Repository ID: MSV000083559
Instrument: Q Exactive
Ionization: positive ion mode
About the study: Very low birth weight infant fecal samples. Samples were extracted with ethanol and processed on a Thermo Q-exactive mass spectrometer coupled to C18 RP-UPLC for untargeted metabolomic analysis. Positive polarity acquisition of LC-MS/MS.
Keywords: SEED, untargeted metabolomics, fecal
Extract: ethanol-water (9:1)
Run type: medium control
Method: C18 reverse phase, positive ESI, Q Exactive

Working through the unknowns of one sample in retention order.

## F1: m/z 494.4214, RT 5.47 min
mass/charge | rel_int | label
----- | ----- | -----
57.0704 | 232 | C4H9+
59.0497 | 253 | C3H7O+
69.0703 | 350 | C5H9+
71.0495 | 188 | C4H7O+
71.0859 | 150 | C5H11+
81.0701 | 999 | C6H9+
83.0858 | 131 | C6H11+
89.0598 | 160 | 
93.0700 | 286 | C7H9+
95.0856 | 692 | C7H11+
99.0804 | 136 | C6H11O+
107.0856 | 410 | C8H11+
109.1013 | 604 | C8H13+
119.0856 | 164 | C9H11+
121.1013 | 417 | C9H13+
123.1168 | 269 | C9H15+
125.0960 | 272 | C8H13O+
127.1118 | 391 | C8H15O+
133.1012 | 211 | C10H13+
135.1169 | 387 | C10H15+
137.1326 | 240 | C10H17+
147.1169 | 291 | C11H15+
149.1326 | 366 | C11H17+
155.1064 | 170 | C9H15O2+
159.1171 | 160 | C12H15+
161.1326 | 169 | C12H17+
163.1118 | 192 | C11H15O+
165.1276 | 418 | C11H17O+
175.1482 | 150 | C13H19+
177.1638 | 159 | C13H21+
183.1382 | 185 | C11H19O2+
189.1638 | 134 | C14H21+
193.1590 | 155 | C13H21O+
203.1798 | 223 | C15H23+
249.1848 | 194 | C16H25O2+
441.3726 | 158 | C30H49O2+
Ion formula probably C30H56NO4+. Estimated probability 0.64.
Ranked candidates for C30H52O4 [M+NH4]+: CC(C)=CCCC(C)=CCCC(C)=CCCC(O)C1(C)CCC(C2(C)CCC(C(C)(C)O)O2)O1 0.08; CC(C)=CCCC(C)=CCCC(C)(O)C1CCC(C2(C)CCC(C(C)(O)CCC=C(C)C)O2)O1 0.07; none of these 0.85

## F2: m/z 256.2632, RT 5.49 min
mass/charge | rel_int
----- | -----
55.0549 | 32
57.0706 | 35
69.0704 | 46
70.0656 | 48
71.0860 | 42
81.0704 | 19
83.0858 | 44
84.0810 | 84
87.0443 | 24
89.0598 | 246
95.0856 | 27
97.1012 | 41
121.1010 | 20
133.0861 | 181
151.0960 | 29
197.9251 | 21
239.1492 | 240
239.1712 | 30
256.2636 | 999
Ion formula probably C16H34NO+.

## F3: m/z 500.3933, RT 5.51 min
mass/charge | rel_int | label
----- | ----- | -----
55.0548 | 48 | C4H7+
57.0704 | 91 | C4H9+
59.0495 | 50 | C3H7O+
71.0858 | 101 | C5H11+
81.0701 | 521 | C6H9+
83.0493 | 48 | C5H7O+
83.0857 | 42 | C6H11+
85.1012 | 64 | C6H13+
87.0441 | 37 | 
89.0598 | 51 | 
95.0857 | 81 | C7H11+
99.0441 | 63 | C5H7O2+
99.0805 | 42 | C6H11O+
101.0598 | 207 | C5H9O2+
107.0854 | 71 | C8H11+
109.1015 | 84 | C8H13+
111.0804 | 47 | C7H11O+
119.0855 | 53 | C9H11+
121.0649 | 42 | C8H9O+
121.1014 | 78 | C9H13+
125.0596 | 46 | C7H9O2+
129.0547 | 128 | C6H9O3+
131.0858 | 43 | C10H11+
145.1015 | 64 | C11H13+
149.0963 | 194 | C10H13O+
163.1118 | 175 | C11H15O+
167.1068 | 480 | C10H15O2+
168.1104 | 37 | 
181.1220 | 59 | C11H17O2+
191.1067 | 316 | C12H15O2+
209.1173 | 999 | C12H17O3+
210.1212 | 118 | 
227.1281 | 180 | C12H19O4+
447.3471 | 52 | C28H47O4+
465.3574 | 263 | C28H49O5+
466.3602 | 102 | 
C28H54NO6+; most likely C28H50O6 as [M+NH4]+. No structure assigned. A better scan would help confirm this. Estimated probability 0.84.

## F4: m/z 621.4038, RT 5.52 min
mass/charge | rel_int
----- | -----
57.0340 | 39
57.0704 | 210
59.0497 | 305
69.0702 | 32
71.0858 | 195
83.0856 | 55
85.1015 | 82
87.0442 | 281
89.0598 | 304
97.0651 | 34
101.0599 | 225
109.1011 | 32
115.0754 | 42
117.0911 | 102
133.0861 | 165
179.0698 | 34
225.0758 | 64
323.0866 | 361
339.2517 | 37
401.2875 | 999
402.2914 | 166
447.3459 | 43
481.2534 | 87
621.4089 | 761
Low-mass fragments fit 89.0598 C4H9O2+, 87.0442 C4H7O2+, 85.1015 C6H13+, 83.0856 C6H11+, 71.0858 C5H11+, 59.0497 C3H7O+, 57.0704 C4H9+.

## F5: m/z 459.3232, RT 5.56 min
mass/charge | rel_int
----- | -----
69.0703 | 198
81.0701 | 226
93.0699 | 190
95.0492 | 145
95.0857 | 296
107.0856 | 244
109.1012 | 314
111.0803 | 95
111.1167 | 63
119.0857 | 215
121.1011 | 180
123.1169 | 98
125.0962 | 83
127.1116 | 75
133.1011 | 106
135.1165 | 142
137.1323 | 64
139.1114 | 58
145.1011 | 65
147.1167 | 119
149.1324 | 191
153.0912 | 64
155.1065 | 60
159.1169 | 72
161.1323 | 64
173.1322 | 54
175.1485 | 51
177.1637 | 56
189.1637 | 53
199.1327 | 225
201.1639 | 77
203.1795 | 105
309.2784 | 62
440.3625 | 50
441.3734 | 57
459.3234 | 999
Low-mass fragments fit 173.1322 C13H17+, 161.1323 C12H17+, 159.1169 C12H15+, 149.1324 C11H17+, 147.1167 C11H15+, 145.1011 C11H13+, 137.1323 C10H17+, 135.1165 C10H15+, 133.1011 C10H13+, 123.1169 C9H15+, 121.1011 C9H13+, 119.0857 C9H11+, 111.1167 C8H15+, 109.1012 C8H13+, 107.0856 C8H11+, 95.0857 C7H11+, 93.0699 C7H9+, 81.0701 C6H9+, 69.0703 C5H9+. Ranked ion formulas (unconfirmed): C25H48O5P+, score 0.17; C27H43N2O4+, score 0.13; C32H43O2+, score 0.11.

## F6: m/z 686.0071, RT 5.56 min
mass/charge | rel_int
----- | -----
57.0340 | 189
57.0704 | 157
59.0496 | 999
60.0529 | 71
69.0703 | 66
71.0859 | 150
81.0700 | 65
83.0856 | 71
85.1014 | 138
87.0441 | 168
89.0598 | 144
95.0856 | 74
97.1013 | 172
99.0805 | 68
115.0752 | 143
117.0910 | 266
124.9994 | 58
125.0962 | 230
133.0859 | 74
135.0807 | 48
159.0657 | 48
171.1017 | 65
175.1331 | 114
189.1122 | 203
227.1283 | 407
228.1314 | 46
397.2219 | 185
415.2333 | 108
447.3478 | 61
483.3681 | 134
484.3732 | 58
Low-mass fragments fit 97.1013 C7H13+, 95.0856 C7H11+, 89.0598 C4H9O2+, 87.0441 C4H7O2+, 85.1014 C6H13+, 83.0856 C6H11+, 81.0700 C6H9+, 71.0859 C5H11+, 69.0703 C5H9+, 59.0496 C3H7O+, 57.0704 C4H9+, 57.0340 C3H5O+.

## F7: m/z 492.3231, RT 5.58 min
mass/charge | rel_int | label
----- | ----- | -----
57.0704 | 123 | C4H9+
81.0701 | 31 | 
251.0467 | 423 | C12H12O4P+
252.0495 | 52 | 
307.1088 | 632 | C16H20O4P+
308.1123 | 101 | 
363.1723 | 999 | C20H28O4P+
364.1756 | 229 | 
419.2348 | 428 | C24H36O4P+
420.2383 | 119 | 
475.2974 | 155 | C28H44O4P+
476.3017 | 53 | 
[M+NH4]+ of C28H43O4P; best candidate, uncertain: bis(2,4-ditert-butylphenyl) hydrogen phosphate, CC(C)(C)c1ccc(OP(=O)(O)Oc2ccc(C(C)(C)C)cc2C(C)(C)C)c(C(C)(C)C)c1. Class: Organic phosphoric acids and derivatives. Estimated probability 0.64.
Ranked candidates for C28H43O4P [M+NH4]+: bis(2,4-ditert-butylphenyl) hydrogen phosphate, CC(C)(C)c1ccc(OP(=O)(O)Oc2ccc(C(C)(C)C)cc2C(C)(C)C)c(C(C)(C)C)c1 0.64; bis(2,6-ditert-butylphenyl) hydrogen phosphate, CC(C)(C)c1cccc(C(C)(C)C)c1OP(=O)(O)Oc1c(C(C)(C)C)cccc1C(C)(C)C 0.04; bis(3,5-ditert-butylphenyl) hydrogen phosphate, CC(C)(C)c1cc(OP(=O)(O)Oc2cc(C(C)(C)C)cc(C(C)(C)C)c2)cc(C(C)(C)C)c1 0.03; none of these 0.29

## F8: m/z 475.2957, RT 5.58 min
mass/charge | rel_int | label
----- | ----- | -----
57.0704 | 233 | C4H9+
69.0702 | 59 | C5H9+
71.0859 | 31 | 
81.0700 | 101 | C6H9+
89.0599 | 38 | 
93.0702 | 40 | 
95.0856 | 72 | C7H11+
107.0857 | 64 | C8H11+
109.1013 | 92 | C8H13+
119.0857 | 37 | 
121.1013 | 47 | C9H13+
123.1168 | 30 | 
133.1011 | 36 | 
135.1170 | 42 | C10H15+
147.1169 | 52 | C11H15+
149.1327 | 32 | 
159.1169 | 40 | 
175.1477 | 31 | 
251.0466 | 837 | C12H12O4P+
252.0499 | 100 | 
307.1088 | 712 | C16H20O4P+
308.1122 | 127 | 
363.1722 | 999 | C20H28O4P+
364.1755 | 200 | 
419.2343 | 157 | C24H36O4P+
420.2391 | 41 | 
C28H44O4P+; most likely C28H43O4P as [M+H]+. No structure assigned. Class: Organic phosphoric acids and derivatives. Estimated probability 0.87.
Ranked candidates for C28H43O4P [M+H]+: bis(2,4-ditert-butylphenyl) hydrogen phosphate, CC(C)(C)c1ccc(OP(=O)(O)Oc2ccc(C(C)(C)C)cc2C(C)(C)C)c(C(C)(C)C)c1 0.30; bis(2,6-ditert-butylphenyl) hydrogen phosphate, CC(C)(C)c1cccc(C(C)(C)C)c1OP(=O)(O)Oc1c(C(C)(C)C)cccc1C(C)(C)C 0.07; CC(C)(C)CC(C)(C)c1ccc(OP(=O)(O)Oc2ccc(C(C)(C)CC(C)(C)C)cc2)cc1 0.04; bis(3,5-ditert-butylphenyl) hydrogen phosphate, CC(C)(C)c1cc(OP(=O)(O)Oc2cc(C(C)(C)C)cc(C(C)(C)C)c2)cc(C(C)(C)C)c1 0.03; none of these 0.56

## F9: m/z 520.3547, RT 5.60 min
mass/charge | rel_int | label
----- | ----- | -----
57.0704 | 370 | C4H9+
59.0497 | 209 | C3H7O+
71.0859 | 274 | C5H11+
85.1014 | 291 | C6H13+
87.0443 | 135 | 
89.0599 | 354 | 
111.0806 | 68 | C7H11O+
117.0909 | 91 | 
133.0860 | 199 | 
177.1123 | 56 | 
251.0468 | 407 | C12H12O4P+
307.1088 | 571 | C16H20O4P+
308.1108 | 115 | 
363.1724 | 999 | C20H28O4P+
364.1754 | 202 | 
419.2346 | 433 | C24H36O4P+
420.2378 | 134 | 
447.3467 | 70 | 
475.2968 | 187 | C28H44O4P+
476.3014 | 61 | 
492.4072 | 106 | 
[M+NH4]+ of C30H47O4P; best candidate, uncertain: bis(2,4-ditert-butylphenyl) ethyl phosphate, CCOP(=O)(Oc1ccc(C(C)(C)C)cc1C(C)(C)C)Oc1ccc(C(C)(C)C)cc1C(C)(C)C. Estimated probability 0.60.
Ranked candidates for C30H47O4P [M+NH4]+: bis(2,4-ditert-butylphenyl) ethyl phosphate, CCOP(=O)(Oc1ccc(C(C)(C)C)cc1C(C)(C)C)Oc1ccc(C(C)(C)C)cc1C(C)(C)C 0.60; none of these 0.40

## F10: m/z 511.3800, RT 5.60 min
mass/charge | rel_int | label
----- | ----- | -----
57.0704 | 608 | C4H9+
59.0496 | 80 | C3H7O+
69.0702 | 48 | C5H9+
71.0859 | 637 | C5H11+
73.0288 | 86 | C3H5O2+
73.0651 | 55 | C4H9O+
81.0701 | 69 | C6H9+
83.0856 | 154 | C6H11+
85.1013 | 678 | C6H13+
87.0442 | 66 | C4H7O2+
89.0598 | 948 | 
95.0854 | 67 | C7H11+
97.1010 | 88 | C7H13+
98.9841 | 123 | 
99.1168 | 60 | C7H15+
117.0909 | 67 | C6H13O2+
124.9998 | 370 | 
125.0961 | 56 | C8H13O+
133.0859 | 716 | 
134.0893 | 45 | 
143.0103 | 53 | 
169.0259 | 162 | 
187.0368 | 131 | 
189.1130 | 41 | C9H17O4+
231.0629 | 999 | 
232.0658 | 63 | 
283.1747 | 57 | 
327.1933 | 82 | 
371.2196 | 701 | C23H31O4+
372.2206 | 100 | 
447.3440 | 84 | 
511.3850 | 173 | 
Ion formula probably C33H51O4+. A better scan would help confirm this. Estimated probability 0.76.

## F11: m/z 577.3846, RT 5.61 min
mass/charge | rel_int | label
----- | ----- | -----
57.0704 | 141 | C4H9+
59.0496 | 197 | C3H7O+
59.0608 | 120 | 
71.0859 | 205 | C5H11+
81.0700 | 40 | 
85.1013 | 155 | C6H13+
87.0441 | 347 | C4H7O2+
89.0597 | 301 | 
95.0855 | 34 | 
101.0709 | 336 | 
102.0673 | 37 | 
102.0743 | 35 | 
117.0907 | 38 | 
125.0959 | 36 | 
133.0860 | 143 | 
171.1380 | 37 | 
177.1120 | 30 | 
279.0602 | 132 | C8H17NaO7P+
357.2612 | 999 | C18H38NaO5+
358.2641 | 258 | 
437.2272 | 213 | C18H39NaO8P+
438.2310 | 35 | 
577.3835 | 969 | C28H59NaO8P+ (precursor)
[M+Na]+ of C28H59O8P; a weak lead is bis[2-(2-decoxyethoxy)ethyl] hydrogen phosphate, CCCCCCCCCCOCCOCCOP(=O)(O)OCCOCCOCCCCCCCCCC or something close to it. This ion alone may not settle the call. Estimated probability 0.51.

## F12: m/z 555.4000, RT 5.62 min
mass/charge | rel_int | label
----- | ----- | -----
55.0548 | 31 | 
57.0340 | 165 | C3H5O+
57.0704 | 637 | C4H9+
59.0496 | 216 | C3H7O+
71.0859 | 608 | C5H11+
73.0288 | 81 | C3H5O2+
73.0651 | 82 | C4H9O+
81.0701 | 31 | 
83.0857 | 126 | C6H11+
85.1013 | 708 | C6H13+
87.0442 | 268 | C4H7O2+
89.0598 | 999 | 
95.0858 | 55 | C7H11+
98.9843 | 62 | H4O4P+
99.1170 | 68 | C7H15+
115.0755 | 31 | 
117.0912 | 73 | C6H13O2+
124.9999 | 539 | C2H6O4P+
133.0860 | 385 | 
169.0260 | 246 | C4H10O5P+
171.1385 | 31 | 
177.1124 | 161 | 
187.0365 | 30 | 
213.0505 | 45 | 
231.0630 | 172 | C6H16O7P+
275.0889 | 328 | C8H20O8P+
371.2181 | 108 | C16H36O7P+
415.2451 | 284 | C18H40O8P+
416.2493 | 56 | 
447.3486 | 96 | C28H47O4+
511.3748 | 80 | C26H56O7P+
555.4042 | 140 | C28H60O8P+ (precursor)
[M+H]+ of C28H59O8P; a weak lead is bis[2-(2-decoxyethoxy)ethyl] hydrogen phosphate, CCCCCCCCCCOCCOCCOP(=O)(O)OCCOCCOCCCCCCCCCC or something close to it. Class: Organic phosphoric acids and derivatives. Estimated probability 0.51.
Ranked candidates for C28H59O8P [M+H]+: bis[2-(2-decoxyethoxy)ethyl] hydrogen phosphate, CCCCCCCCCCOCCOCCOP(=O)(O)OCCOCCOCCCCCCCCCC 0.42; CCCCCCCCCCCCCCCCCCCCOCCOCCOCCOCCOP(=O)(O)O 0.06; none of these 0.52

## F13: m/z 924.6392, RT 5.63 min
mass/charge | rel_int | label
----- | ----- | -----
57.0704 | 684 | C4H9+
71.0859 | 914 | C5H11+
73.0471 | 33 | 
73.0650 | 173 | C4H9O+
81.0702 | 31 | 
83.0858 | 160 | C6H11+
85.1014 | 999 | C6H13+
87.0442 | 109 | C4H7O2+
89.0598 | 511 | C4H9O2+
91.0577 | 209 | 
98.9841 | 35 | 
99.1170 | 41 | C7H15+
117.0910 | 152 | C6H13O2+
124.9998 | 468 | C2H6O4P+
133.0858 | 230 | C6H13O3+
141.1642 | 78 | C10H21+
146.9823 | 40 | 
167.0551 | 31 | 
169.0262 | 181 | C4H10O5P+
177.1120 | 71 | C8H17O4+
213.0521 | 33 | 
229.2162 | 42 | C14H29O2+
285.0083 | 31 | 
355.0703 | 81 | 
447.3467 | 107 | C28H47O4+
[M+NH4]+ of C44H91O16P; a weak lead is CCCCCCCCCCOCCOCCOCCOCCOCCOCCOP(=O)(O)OCCOCCOCCOCCOCCOCCOCCCCCCCCCC or something close to it. Estimated probability 0.52.
Ranked candidates for C44H91O16P [M+NH4]+: CCCCCCCCCCOCCOCCOCCOCCOCCOCCOP(=O)(O)OCCOCCOCCOCCOCCOCCOCCCCCCCCCC 0.52; none of these 0.48

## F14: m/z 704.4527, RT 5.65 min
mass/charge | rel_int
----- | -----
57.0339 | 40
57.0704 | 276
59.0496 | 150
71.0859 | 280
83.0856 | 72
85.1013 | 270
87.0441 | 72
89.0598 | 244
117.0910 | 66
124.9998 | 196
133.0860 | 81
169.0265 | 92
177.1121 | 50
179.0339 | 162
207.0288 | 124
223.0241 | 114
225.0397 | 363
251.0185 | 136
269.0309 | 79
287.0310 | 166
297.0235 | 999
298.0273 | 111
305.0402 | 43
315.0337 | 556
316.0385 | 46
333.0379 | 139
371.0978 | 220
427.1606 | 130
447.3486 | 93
Low-mass fragments fit 89.0598 C4H9O2+, 87.0441 C4H7O2+, 85.1013 C6H13+, 83.0856 C6H11+, 71.0859 C5H11+, 59.0496 C3H7O+, 57.0704 C4H9+. Ranked ion formulas (unconfirmed): C36H67NO10P+, score 0.12.

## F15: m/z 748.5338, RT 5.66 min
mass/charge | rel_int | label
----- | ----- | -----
55.0548 | 31 | 
57.0340 | 56 | C3H5O+
57.0704 | 674 | C4H9+
59.0496 | 270 | C3H7O+
69.0703 | 35 | 
71.0859 | 999 | C5H11+
73.0651 | 51 | C4H9O+
81.0703 | 32 | 
83.0856 | 215 | C6H11+
85.1014 | 937 | C6H13+
86.1045 | 38 | 
87.0442 | 144 | C4H7O2+
89.0598 | 657 | C4H9O2+
97.1013 | 41 | C7H13+
99.1170 | 48 | C7H15+
109.1014 | 38 | 
115.0754 | 36 | 
117.0911 | 157 | C6H13O2+
124.9999 | 682 | C2H6O4P+
133.0860 | 370 | C6H13O3+
141.1641 | 37 | 
143.0104 | 34 | 
169.0264 | 384 | C4H10O5P+
170.0301 | 38 | 
177.1125 | 131 | C8H17O4+
184.0736 | 205 | C5H15NO4P+
185.1176 | 34 | 
213.0525 | 139 | C6H14O6P+
221.1382 | 36 | 
273.2406 | 32 | 
447.3473 | 92 | 
484.8219 | 31 | 
627.4556 | 34 | 
676.6486 | 30 | 
731.5034 | 43 | C36H76O12P+
Ion formula probably C36H79NO12P+. Class: Organic phosphoric acids and derivatives. Estimated probability 0.83.

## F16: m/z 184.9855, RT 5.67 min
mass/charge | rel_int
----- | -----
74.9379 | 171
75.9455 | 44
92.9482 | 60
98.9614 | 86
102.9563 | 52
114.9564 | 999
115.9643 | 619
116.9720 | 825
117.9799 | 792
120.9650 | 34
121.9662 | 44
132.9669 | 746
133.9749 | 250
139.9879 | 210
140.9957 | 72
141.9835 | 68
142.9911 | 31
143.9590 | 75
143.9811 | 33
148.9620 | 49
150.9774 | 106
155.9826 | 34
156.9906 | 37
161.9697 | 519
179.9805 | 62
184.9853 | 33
Likely inorganic or metal-containing ion. Estimated probability 0.80.
